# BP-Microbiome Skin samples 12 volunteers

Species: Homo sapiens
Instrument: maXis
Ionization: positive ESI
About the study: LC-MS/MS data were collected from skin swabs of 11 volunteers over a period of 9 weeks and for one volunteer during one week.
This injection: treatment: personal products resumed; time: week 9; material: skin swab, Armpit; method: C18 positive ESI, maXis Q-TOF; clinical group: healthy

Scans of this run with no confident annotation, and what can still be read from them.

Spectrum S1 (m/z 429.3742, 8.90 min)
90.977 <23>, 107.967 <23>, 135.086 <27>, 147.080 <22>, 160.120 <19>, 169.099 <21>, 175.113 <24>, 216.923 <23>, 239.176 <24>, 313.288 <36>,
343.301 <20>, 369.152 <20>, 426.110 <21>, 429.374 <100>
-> Best ion formula, uncertain: C29H49O2+. Some main peaks are unassigned, so the spectrum may be mixed.

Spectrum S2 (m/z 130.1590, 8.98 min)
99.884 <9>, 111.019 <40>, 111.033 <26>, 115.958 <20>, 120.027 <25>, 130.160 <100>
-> The ion is C8H20N+. Some main peaks are unassigned, so the spectrum may be mixed.

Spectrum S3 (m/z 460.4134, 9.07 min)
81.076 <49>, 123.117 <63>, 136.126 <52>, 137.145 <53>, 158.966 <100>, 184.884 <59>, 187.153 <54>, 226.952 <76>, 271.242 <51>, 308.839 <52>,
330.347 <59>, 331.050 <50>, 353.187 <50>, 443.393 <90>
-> The ion is C30H54NO2+. This scan alone may not settle the call. Some main peaks are unassigned, so the spectrum may be mixed.

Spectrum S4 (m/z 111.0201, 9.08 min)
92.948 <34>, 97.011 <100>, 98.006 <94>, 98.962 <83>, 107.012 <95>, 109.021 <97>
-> Best ion formula, uncertain: C2H8O3P+. This scan alone may not settle the call. Some main peaks are unassigned, so the spectrum may be mixed.

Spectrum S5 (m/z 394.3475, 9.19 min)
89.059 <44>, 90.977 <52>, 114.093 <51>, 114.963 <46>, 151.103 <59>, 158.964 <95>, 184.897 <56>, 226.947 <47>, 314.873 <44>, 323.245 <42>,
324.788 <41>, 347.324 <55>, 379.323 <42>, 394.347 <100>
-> Best ion formula, uncertain: C28H44N+. This scan alone may not settle the call. Some main peaks are unassigned, so the spectrum may be mixed.

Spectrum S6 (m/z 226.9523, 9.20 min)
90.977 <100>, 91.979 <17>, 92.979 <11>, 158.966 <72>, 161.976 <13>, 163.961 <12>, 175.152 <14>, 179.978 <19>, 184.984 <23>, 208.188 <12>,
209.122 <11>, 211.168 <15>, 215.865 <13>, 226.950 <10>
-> Likely inorganic or metal-containing ion. This scan alone may not settle the call.

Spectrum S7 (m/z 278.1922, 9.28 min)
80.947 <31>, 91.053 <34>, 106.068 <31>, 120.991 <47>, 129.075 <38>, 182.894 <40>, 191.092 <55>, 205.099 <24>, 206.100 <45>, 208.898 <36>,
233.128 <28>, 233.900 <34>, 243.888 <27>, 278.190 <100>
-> The ion is C20H24N+. This scan alone may not settle the call. Some main peaks are unassigned, so the spectrum may be mixed.

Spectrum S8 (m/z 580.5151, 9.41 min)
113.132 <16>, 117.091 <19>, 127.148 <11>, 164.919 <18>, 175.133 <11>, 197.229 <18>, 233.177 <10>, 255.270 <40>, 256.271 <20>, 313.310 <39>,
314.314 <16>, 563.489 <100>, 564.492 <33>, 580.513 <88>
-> Ion C32H70NO7+, likely [M+NH4]+ of C32H66O7; structure open. Class: Organooxygen compounds.
Candidates for C32H66O7 [M+NH4]+, with the chance of each: CCCCCCCCCCCCCCOCC(C)OCC(C)OCC(C)OCC(C)OCC(C)OCC(C)O (in silico) 21%; none of these 79%
Annotated peaks: 113.132 C8H17+; 117.091 C6H13O2+; 127.148 C9H19+; 175.133 C9H19O3+; 255.270 C17H35O+; 313.310 C20H41O2+; 563.489 C32H67O7+ (NH3 lost); 580.513 C32H70NO7+ (precursor)
